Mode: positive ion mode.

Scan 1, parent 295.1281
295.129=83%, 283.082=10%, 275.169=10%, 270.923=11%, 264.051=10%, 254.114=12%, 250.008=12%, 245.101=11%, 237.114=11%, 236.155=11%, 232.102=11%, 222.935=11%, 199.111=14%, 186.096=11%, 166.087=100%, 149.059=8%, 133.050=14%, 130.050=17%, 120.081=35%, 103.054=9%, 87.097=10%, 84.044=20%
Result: Tentatively Glutamylphenylalanine, NC(CCC(=O)NC(Cc1ccccc1)C(=O)O)C(=O)O (C14H18N2O5, [M+H]+). Likely class: Carboxylic acids and derivatives. RT = 88 s.
Chance of each structure for C14H18N2O5 [M+H]+: Glutamylphenylalanine, NC(CCC(=O)NC(Cc1ccccc1)C(=O)O)C(=O)O 62%; not listed 38%
Annotated peaks: 84.044 C4H6NO+; 103.054 C8H7+; 120.081 C8H10N+; 130.050 C5H8NO3+; 133.050 C5H9O4+; 149.059 C9H9O2+; 166.087 C9H12NO2+; 237.114 C13H17O4+; 295.129 precursor

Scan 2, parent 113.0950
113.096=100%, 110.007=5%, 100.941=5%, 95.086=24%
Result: Likely formula C7H12O ([M+H]+, ion C7H13O+). This scan alone may not settle the call. RT = 90 s.
Chance of each structure for C7H12O [M+H]+: 2-methylcyclohexanone, CC1CCCCC1=O 31%; 5-Methyl-5-hexen-2-one, C=C(C)CCC(C)=O 3%; not listed 66%
Annotated peaks: 95.086 C7H11+; 113.096 precursor

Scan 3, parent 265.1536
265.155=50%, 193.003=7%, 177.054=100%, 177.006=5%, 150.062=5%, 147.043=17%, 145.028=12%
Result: [M+H]+ of C14H20N2O3; a weak lead is Feruloylputrescine, COc1cc(C=CC(=O)NCCCCN)ccc1O or something close to it. Likely class: Cinnamic acids and derivatives. RT = 91 s.
Chance of each structure for C14H20N2O3 [M+H]+: Feruloylputrescine, COc1cc(C=CC(=O)NCCCCN)ccc1O 43%; COc1ccc(C=CC(=O)NCCCCN)cc1O 16%; not listed 41%
Annotated peaks: 145.028 C9H5O2+; 147.043 C9H7O2+; 177.054 C10H9O3+; 265.155 precursor

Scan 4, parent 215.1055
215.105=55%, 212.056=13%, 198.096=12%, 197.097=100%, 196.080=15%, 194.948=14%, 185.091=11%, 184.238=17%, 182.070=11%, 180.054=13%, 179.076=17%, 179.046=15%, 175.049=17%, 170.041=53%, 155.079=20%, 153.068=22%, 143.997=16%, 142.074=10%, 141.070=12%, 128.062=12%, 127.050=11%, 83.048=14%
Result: Ion formula C14H15O2+; adduct and structure open. This scan alone may not settle the call. Some main peaks are unassigned, so the spectrum may be mixed. RT = 164 s

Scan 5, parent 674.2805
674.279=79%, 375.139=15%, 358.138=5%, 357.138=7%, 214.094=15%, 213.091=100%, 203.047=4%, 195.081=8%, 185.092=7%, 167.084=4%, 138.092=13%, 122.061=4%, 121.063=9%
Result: Best ion formula, uncertain: C34H44NO13+. RT = 166 s.
Annotated peaks: 121.063 C8H9O+; 122.061 C7H8NO+; 138.092 C8H12NO+; 195.081 C14H11O+; 213.091 C14H13O2+; 357.138 C13H25O11+; 674.279 precursor

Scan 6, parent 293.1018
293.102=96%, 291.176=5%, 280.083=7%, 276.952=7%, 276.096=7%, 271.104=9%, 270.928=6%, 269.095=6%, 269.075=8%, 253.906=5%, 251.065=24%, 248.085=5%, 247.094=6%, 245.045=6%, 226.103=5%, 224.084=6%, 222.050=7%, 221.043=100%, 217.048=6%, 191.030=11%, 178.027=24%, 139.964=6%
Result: Likely formula C15H16O6 ([M+H]+, ion C15H17O6+). RT = 169 s.
Annotated peaks: 217.048 C12H9O4+; 221.043 C11H9O5+; 245.045 C13H9O5+; 247.094 C14H15O4+; 293.102 precursor

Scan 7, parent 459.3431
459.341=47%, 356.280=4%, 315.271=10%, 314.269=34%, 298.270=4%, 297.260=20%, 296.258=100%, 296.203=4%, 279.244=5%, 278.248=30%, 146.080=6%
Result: Likely formula C24H46N2O6 ([M+H]+, ion C24H47N2O6+). RT = 170 s.
Annotated peaks: 146.080 C6H12NO3+; 278.248 C18H32NO+; 279.244 C17H31N2O+; 296.258 C18H34NO2+; 314.269 C18H36NO3+; 356.280 C20H38NO4+; 459.341 precursor

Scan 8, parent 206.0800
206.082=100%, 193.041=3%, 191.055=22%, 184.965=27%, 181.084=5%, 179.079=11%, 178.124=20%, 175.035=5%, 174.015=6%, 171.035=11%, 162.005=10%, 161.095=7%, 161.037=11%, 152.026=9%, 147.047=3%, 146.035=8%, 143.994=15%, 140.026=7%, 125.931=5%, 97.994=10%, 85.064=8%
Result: Ion formula C11H12NO3+; adduct and structure open. This scan alone may not settle the call. RT = 170 s

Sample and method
Organism or sample type: Citrus sinensis
Mass spectrometer: maXis 4G
Study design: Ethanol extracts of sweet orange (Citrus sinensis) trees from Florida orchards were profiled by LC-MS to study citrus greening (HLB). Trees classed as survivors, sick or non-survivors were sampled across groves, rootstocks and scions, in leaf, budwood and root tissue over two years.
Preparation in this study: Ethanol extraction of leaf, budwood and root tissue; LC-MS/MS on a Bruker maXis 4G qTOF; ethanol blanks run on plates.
Strain: Hamlin scion
Material: Roots
Extract: ethanol
Study: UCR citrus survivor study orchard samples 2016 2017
